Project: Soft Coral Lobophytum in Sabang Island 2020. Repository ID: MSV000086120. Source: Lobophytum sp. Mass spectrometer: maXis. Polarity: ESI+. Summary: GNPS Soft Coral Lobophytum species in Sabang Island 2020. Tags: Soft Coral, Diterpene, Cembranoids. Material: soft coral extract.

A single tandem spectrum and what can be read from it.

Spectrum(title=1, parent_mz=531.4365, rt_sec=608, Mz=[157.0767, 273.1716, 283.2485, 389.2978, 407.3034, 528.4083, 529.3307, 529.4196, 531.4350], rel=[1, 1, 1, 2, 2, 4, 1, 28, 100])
Ranked ion formulas (unconfirmed): C29H59N2O6+ (32% of fragment height).
